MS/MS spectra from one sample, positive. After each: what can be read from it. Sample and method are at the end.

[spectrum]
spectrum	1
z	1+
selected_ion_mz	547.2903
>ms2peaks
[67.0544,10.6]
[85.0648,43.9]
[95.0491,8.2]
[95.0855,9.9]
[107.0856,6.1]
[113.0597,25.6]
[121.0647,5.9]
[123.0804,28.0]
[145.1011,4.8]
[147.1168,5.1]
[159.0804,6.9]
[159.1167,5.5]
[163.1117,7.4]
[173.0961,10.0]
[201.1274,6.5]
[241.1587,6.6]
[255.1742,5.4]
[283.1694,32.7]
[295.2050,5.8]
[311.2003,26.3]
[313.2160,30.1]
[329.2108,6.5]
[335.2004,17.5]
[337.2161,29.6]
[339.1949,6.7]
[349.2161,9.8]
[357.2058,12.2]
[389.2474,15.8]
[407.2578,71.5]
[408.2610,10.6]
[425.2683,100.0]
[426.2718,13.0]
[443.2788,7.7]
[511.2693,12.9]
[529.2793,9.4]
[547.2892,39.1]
Best ion formula, uncertain: C30H43O9+. tR 4.8 min.
Assigned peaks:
  67.0544 = C5H7+
  85.0648 = C5H9O+
  95.0491 = C6H7O+
  95.0855 = C7H11+
  107.0856 = C8H11+
  113.0597 = C6H9O2+
  121.0647 = C8H9O+
  123.0804 = C8H11O+
  145.1011 = C11H13+
  147.1168 = C11H15+
  159.0804 = C11H11O+
  159.1167 = C12H15+
  163.1117 = C11H15O+
  173.0961 = C12H13O+
  201.1274 = C14H17O+
  241.1587 = C17H21O+
  255.1742 = C18H23O+
  283.1694 = C19H23O2+
  295.2050 = C21H27O+
  311.2003 = C21H27O2+
  313.2160 = C21H29O2+
  329.2108 = C21H29O3+
  335.2004 = C23H27O2+
  337.2161 = C23H29O2+
  339.1949 = C22H27O3+
  349.2161 = C24H29O2+
  357.2058 = C22H29O4+
  389.2474 = C27H33O2+
  407.2578 = C27H35O3+
  425.2683 = C27H37O4+
  443.2788 = C27H39O5+
  511.2693 = C30H39O7+ (2 H2O lost)
  529.2793 = C30H41O8+ (H2O lost)
  547.2892 = C30H43O9+ precursor

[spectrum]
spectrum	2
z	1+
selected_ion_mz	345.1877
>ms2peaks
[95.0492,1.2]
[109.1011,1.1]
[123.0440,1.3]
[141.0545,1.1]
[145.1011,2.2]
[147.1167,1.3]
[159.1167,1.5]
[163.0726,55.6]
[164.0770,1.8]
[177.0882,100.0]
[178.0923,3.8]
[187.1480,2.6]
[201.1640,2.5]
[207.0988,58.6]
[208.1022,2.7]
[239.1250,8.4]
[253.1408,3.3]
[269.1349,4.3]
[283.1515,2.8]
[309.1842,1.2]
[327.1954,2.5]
Best ion formula, uncertain: C13H25N6O5+. Another ion of the same compound would help confirm this. tR 4.3 min.
Assigned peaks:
  163.0726 = C6H7N6+
  177.0882 = C7H9N6+
  239.1250 = C9H15N6O2+
  269.1349 = C10H17N6O3+ (C3H8O2 lost)

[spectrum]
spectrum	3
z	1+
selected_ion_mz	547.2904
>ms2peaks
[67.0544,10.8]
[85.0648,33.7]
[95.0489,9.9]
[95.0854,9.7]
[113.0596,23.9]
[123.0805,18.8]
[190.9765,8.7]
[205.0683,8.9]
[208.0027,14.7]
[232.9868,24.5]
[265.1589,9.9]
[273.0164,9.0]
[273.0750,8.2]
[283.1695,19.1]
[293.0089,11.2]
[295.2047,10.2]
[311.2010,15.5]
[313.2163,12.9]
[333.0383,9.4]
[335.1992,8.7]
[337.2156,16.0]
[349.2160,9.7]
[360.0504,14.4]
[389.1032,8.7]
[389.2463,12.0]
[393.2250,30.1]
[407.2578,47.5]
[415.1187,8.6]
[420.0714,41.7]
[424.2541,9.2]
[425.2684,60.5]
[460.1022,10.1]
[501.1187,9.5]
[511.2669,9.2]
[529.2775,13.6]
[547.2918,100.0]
Likely formula C30H42O9 ([M+H]+, ion C30H43O9+). This scan alone may not settle the call. tR 4.6 min.
Assigned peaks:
  67.0544 = C5H7+
  85.0648 = C5H9O+
  95.0489 = C6H7O+
  95.0854 = C7H11+
  113.0596 = C6H9O2+
  123.0805 = C8H11O+
  265.1589 = C19H21O+
  273.0750 = C15H13O5+
  283.1695 = C19H23O2+
  295.2047 = C21H27O+
  311.2010 = C21H27O2+
  313.2163 = C21H29O2+
  337.2156 = C23H29O2+
  349.2160 = C24H29O2+
  389.2463 = C27H33O2+
  407.2578 = C27H35O3+
  425.2684 = C27H37O4+
  547.2918 = C30H43O9+ precursor

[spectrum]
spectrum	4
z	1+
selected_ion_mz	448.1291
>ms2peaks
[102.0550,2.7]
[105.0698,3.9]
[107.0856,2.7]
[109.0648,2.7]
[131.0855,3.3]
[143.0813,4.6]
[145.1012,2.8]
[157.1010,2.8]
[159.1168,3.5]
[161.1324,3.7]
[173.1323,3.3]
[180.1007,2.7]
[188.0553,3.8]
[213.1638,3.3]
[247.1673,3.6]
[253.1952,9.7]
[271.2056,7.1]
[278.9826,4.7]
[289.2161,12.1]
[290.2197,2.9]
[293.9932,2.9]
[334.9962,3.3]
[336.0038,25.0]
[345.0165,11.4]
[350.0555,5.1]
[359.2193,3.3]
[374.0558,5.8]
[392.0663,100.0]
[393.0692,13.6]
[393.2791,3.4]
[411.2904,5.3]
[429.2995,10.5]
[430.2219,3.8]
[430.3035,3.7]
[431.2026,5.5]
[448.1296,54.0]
Reads as metal adduct ion. tR 4.4 min.

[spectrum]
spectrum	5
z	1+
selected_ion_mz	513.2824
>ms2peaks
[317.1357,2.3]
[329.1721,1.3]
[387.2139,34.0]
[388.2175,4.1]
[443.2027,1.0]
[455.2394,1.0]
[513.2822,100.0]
Likely formula C28H42O7 ([M+Na]+, ion C28H42NaO7+). tR 4.7 min.
Assigned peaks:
  317.1357 = C16H22NaO5+
  387.2139 = C21H32NaO5+
  513.2822 = C28H42NaO7+ precursor

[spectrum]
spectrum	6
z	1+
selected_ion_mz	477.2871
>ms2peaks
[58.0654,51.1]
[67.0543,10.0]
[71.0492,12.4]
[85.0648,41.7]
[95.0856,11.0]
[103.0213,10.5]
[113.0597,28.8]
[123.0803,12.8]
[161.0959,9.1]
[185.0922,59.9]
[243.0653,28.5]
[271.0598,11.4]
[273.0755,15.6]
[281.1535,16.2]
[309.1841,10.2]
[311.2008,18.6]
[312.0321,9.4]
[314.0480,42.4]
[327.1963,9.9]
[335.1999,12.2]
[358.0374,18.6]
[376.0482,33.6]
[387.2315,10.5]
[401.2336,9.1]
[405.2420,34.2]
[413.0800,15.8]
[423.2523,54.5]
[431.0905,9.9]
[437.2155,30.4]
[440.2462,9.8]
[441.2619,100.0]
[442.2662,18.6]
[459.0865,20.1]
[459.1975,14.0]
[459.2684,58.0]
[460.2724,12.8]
Low-mass fragments fit 123.0803 C8H11O+, 113.0597 C6H9O2+, 95.0856 C7H11+, 85.0648 C5H9O+, 71.0492 C4H7O+, 67.0543 C5H7+, 58.0654 C3H8N+. tR 4.4 min.

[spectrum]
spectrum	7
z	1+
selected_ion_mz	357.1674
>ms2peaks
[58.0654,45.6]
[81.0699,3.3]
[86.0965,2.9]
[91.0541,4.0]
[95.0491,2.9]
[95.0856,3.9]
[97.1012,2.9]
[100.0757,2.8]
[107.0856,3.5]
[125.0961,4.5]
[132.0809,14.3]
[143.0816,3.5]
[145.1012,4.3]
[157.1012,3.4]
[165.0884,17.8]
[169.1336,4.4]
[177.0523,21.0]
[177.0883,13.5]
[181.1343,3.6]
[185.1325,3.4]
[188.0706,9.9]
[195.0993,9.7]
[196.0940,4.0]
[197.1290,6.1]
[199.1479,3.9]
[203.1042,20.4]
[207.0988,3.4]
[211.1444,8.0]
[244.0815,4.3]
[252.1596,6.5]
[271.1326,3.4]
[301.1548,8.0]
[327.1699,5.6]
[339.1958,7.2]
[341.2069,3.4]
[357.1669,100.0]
The ion is C19H26NaO5+. This scan alone may not settle the call. tR 4.7 min.

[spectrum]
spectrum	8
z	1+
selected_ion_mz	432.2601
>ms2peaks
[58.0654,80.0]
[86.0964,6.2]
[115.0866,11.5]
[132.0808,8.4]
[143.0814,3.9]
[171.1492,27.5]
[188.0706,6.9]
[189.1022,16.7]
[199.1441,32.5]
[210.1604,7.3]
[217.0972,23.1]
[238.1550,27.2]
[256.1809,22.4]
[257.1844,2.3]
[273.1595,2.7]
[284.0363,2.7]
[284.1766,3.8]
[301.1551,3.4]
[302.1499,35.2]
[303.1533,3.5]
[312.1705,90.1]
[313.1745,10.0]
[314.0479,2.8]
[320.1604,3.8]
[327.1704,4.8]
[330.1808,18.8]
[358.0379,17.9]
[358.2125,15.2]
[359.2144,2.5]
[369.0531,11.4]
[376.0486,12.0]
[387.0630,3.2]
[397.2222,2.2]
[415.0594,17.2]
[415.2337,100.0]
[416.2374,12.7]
Tentatively Tentoxin, CC(C)CC1NC(=O)C(C)N(C)C(=O)CNC(=O)C(=Cc2ccccc2)N(C)C1=O or a related isomer (C22H30N4O4, [M+NH4]+). Class: Carboxylic acids and derivatives. tR 4.5 min.
Assigned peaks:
  58.0654 = C3H8N+
  86.0964 = C5H12N+
  115.0866 = C5H11N2O+
  132.0808 = C9H10N+
  171.1492 = C9H19N2O+
  188.0706 = C11H10NO2+
  189.1022 = C11H13N2O+
  199.1441 = C10H19N2O2+
  210.1604 = C11H20N3O+
  217.0972 = C12H13N2O2+
  238.1550 = C12H20N3O2+
  256.1809 = C16H22N3+
  302.1499 = C16H20N3O3+
  312.1705 = C18H22N3O2+
  327.1704 = C19H23N2O3+
  330.1808 = C18H24N3O3+
  358.2125 = C20H28N3O3+ (C2H6N2O lost)
  415.2337 = C22H31N4O4+ (NH3 lost)
Structure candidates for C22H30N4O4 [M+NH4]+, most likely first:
  Tentoxin, CC(C)CC1NC(=O)C(C)N(C)C(=O)CNC(=O)C(=Cc2ccccc2)N(C)C1=O 0.66
  something else 0.34

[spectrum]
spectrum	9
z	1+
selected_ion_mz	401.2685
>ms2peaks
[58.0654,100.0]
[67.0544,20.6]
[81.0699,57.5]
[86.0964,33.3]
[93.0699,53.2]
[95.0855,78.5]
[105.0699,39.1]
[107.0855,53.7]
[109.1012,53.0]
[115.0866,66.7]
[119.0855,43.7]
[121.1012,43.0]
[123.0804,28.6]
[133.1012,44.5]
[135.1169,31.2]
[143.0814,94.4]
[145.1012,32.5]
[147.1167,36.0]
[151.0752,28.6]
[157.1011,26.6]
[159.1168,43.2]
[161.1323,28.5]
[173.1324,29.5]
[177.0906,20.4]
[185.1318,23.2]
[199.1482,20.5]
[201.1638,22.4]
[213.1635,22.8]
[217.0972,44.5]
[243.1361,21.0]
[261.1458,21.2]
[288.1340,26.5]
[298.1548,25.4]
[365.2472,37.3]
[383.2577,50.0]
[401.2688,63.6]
Mass differences fit H2O to 383.2577, 2 H2O to 365.2472. Low-mass fragments fit 173.1324 C13H17+, 161.1323 C12H17+, 159.1168 C12H15+, 157.1011 C12H13+, 151.0752 C9H11O2+, 147.1167 C11H15+, 145.1012 C11H13+, 143.0814 C6H11N2O2+, 135.1169 C10H15+, 133.1012 C10H13+, 123.0804 C8H11O+, 121.1012 C9H13+, 119.0855 C9H11+, 115.0866 C5H11N2O+, 109.1012 C8H13+, 107.0855 C8H11+, 105.0699 C8H9+, 95.0855 C7H11+, 93.0699 C7H9+, 86.0964 C5H12N+, 81.0699 C6H9+, 67.0544 C5H7+, 58.0654 C3H8N+. tR 4.2 min.

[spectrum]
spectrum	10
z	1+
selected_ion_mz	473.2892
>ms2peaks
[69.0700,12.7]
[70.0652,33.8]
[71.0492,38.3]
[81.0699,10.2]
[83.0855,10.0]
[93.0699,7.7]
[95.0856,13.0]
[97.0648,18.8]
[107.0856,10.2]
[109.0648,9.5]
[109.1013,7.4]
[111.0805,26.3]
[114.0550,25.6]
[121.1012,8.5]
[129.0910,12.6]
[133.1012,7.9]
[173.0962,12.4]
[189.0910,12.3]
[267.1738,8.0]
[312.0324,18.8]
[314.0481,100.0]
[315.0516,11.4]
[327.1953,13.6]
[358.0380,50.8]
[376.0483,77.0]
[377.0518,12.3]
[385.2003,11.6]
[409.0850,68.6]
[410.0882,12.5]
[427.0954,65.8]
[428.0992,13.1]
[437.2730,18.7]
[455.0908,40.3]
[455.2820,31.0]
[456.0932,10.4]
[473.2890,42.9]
Low-mass fragments fit 133.1012 C10H13+, 129.0910 C7H13O2+, 121.1012 C9H13+, 114.0550 C5H8NO2+, 111.0805 C7H11O+, 109.1013 C8H13+, 109.0648 C7H9O+, 107.0856 C8H11+, 97.0648 C6H9O+, 95.0856 C7H11+, 93.0699 C7H9+, 83.0855 C6H11+, 81.0699 C6H9+, 71.0492 C4H7O+, 70.0652 C4H8N+, 69.0700 C5H9+. tR 4.7 min.

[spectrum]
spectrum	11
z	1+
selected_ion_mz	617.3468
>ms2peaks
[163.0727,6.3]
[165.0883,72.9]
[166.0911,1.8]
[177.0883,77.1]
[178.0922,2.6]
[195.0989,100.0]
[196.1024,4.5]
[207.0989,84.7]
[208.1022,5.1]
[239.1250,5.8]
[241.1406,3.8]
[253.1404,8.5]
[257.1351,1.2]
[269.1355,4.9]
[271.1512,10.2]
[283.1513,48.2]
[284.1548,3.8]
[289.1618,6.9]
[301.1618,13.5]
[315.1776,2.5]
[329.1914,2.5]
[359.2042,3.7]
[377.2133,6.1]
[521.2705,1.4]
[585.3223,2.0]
Best ion formula, uncertain: C23H45N12O8+. tR 4.7 min.
Assigned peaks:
  163.0727 = C6H7N6+
  165.0883 = C6H9N6+
  177.0883 = C7H9N6+
  195.0989 = C7H11N6O+
  207.0989 = C8H11N6O+
  239.1250 = C9H15N6O2+
  253.1404 = C10H17N6O2+
  269.1355 = C10H17N6O3+
  271.1512 = C10H19N6O3+
  283.1513 = C11H19N6O3+
  289.1618 = C10H21N6O4+
  301.1618 = C11H21N6O4+
  377.2133 = C14H29N6O6+
Structure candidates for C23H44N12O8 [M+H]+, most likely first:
  COCN(COC)c1nc(NCNc2nc(N(COC)COC)nc(N(COC)COC)n2)nc(N(COC)COC)n1 0.21
  something else 0.79

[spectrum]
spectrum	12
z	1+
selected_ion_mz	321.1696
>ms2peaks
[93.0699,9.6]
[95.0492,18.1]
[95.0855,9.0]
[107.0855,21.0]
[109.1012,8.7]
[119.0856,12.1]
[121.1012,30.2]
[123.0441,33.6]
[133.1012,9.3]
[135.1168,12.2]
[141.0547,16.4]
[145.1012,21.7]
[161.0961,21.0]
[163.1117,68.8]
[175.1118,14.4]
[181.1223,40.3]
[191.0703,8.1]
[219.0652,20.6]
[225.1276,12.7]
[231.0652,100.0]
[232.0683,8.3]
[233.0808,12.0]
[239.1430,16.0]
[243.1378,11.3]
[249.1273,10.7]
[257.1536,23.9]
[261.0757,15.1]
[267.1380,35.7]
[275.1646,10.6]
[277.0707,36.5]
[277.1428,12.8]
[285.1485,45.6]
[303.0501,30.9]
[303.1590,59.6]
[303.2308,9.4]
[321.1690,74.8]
Likely formula C18H24O5 ([M+H]+, ion C18H25O5+). tR 4.4 min.
Assigned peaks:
  93.0699 = C7H9+
  95.0492 = C6H7O+
  95.0855 = C7H11+
  107.0855 = C8H11+
  109.1012 = C8H13+
  119.0856 = C9H11+
  121.1012 = C9H13+
  123.0441 = C7H7O2+
  133.1012 = C10H13+
  135.1168 = C10H15+
  141.0547 = C7H9O3+
  145.1012 = C11H13+
  161.0961 = C11H13O+
  163.1117 = C11H15O+
  175.1118 = C12H15O+
  181.1223 = C11H17O2+
  191.0703 = C11H11O3+
  219.0652 = C12H11O4+
  225.1276 = C16H17O+ (C2H8O4 lost)
  233.0808 = C13H13O4+ (C5H12O lost)
  239.1430 = C17H19O+ (CH6O4 lost)
  243.1378 = C16H19O2+ (C2H6O3 lost)
  249.1273 = C18H17O+ (H8O4 lost)
  257.1536 = C17H21O2+ (CH2O2 + H2O lost)
  267.1380 = C18H19O2+ (3 H2O lost)
  275.1646 = C17H23O3+ (CH2O2 lost)
  277.1428 = C16H21O4+ (C2H4O lost)
  285.1485 = C18H21O3+ (2 H2O lost)
  303.1590 = C18H23O4+ (H2O lost)
  321.1690 = C18H25O5+ precursor

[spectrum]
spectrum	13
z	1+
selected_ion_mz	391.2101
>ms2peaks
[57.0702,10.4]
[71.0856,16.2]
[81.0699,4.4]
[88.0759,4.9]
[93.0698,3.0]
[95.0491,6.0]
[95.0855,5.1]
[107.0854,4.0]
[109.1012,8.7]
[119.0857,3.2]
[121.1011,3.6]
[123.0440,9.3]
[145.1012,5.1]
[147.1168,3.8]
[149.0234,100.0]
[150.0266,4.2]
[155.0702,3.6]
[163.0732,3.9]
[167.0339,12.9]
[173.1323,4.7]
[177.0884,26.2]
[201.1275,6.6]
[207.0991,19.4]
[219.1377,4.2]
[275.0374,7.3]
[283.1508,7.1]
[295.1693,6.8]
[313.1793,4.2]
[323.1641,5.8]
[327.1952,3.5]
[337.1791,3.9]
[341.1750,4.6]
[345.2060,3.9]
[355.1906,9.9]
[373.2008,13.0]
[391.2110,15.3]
Likely formula C22H30O6 ([M+H]+, ion C22H31O6+). This scan alone may not settle the call. tR 4.7 min.
Assigned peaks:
  57.0702 = C4H9+
  71.0856 = C5H11+
  81.0699 = C6H9+
  95.0491 = C6H7O+
  95.0855 = C7H11+
  109.1012 = C8H13+
  123.0440 = C7H7O2+
  145.1012 = C11H13+
  149.0234 = C8H5O3+
  167.0339 = C8H7O4+
  173.1323 = C13H17+
  201.1275 = C14H17O+
  219.1377 = C14H19O2+
  295.1693 = C20H23O2+ (C2H8O4 lost)
  313.1793 = C20H25O3+ (C2H6O3 lost)
  323.1641 = C21H23O3+ (CH8O3 lost)
  341.1750 = C21H25O4+ (CH6O2 lost)
  355.1906 = C22H27O4+ (2 H2O lost)
  373.2008 = C22H29O5+ (H2O lost)
  391.2110 = C22H31O6+ precursor

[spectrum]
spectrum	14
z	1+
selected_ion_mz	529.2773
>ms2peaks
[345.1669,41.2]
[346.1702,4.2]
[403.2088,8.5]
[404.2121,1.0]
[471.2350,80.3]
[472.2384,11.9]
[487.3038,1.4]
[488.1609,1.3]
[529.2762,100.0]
Likely formula C28H42O8 ([M+Na]+, ion C28H42NaO8+). tR 4.7 min.
Assigned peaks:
  345.1669 = C18H26NaO5+
  403.2088 = C21H32NaO6+
  471.2350 = C25H36NaO7+ (C3H6O lost)
  529.2762 = C28H42NaO8+ precursor

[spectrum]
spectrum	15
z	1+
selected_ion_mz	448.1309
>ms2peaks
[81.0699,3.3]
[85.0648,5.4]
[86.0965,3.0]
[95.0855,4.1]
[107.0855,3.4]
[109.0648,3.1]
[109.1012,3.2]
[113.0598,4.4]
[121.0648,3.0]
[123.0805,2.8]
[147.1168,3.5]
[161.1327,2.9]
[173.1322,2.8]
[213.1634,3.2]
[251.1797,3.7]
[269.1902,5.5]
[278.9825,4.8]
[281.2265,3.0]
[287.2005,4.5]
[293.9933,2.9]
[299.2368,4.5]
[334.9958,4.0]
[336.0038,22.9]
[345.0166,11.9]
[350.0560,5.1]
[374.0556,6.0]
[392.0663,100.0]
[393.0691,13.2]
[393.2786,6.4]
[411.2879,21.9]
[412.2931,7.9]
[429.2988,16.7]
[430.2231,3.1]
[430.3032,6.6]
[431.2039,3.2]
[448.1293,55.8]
Reads as metal adduct ion. tR 4.6 min.

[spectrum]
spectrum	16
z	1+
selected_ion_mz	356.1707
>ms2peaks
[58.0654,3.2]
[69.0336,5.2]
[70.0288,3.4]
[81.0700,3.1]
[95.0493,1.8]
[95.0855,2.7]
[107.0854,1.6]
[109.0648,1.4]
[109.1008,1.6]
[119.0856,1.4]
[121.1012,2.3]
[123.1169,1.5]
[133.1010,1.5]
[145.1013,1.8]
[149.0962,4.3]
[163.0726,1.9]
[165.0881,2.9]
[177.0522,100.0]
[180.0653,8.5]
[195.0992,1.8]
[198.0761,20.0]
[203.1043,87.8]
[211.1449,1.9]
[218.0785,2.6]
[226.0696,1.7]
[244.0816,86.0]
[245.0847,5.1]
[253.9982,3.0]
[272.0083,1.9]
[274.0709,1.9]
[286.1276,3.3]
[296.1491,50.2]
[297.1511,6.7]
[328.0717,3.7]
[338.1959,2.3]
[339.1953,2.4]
Mass differences fit C2H4O2 to 296.1491. Low-mass fragments fit 69.0336 C4H5O+. tR 4.7 min.

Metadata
Species: Alternaria
Acquired on: Q Exactive
Sample: material: fungal culture extract; method: C18 reverse phase, positive ESI, Q Exactive; time: 3 weeks; extract: ethyl acetate
Study: Chemical and Genetic Fungal Diversity
Keywords: LCMS, ALTERNARIA
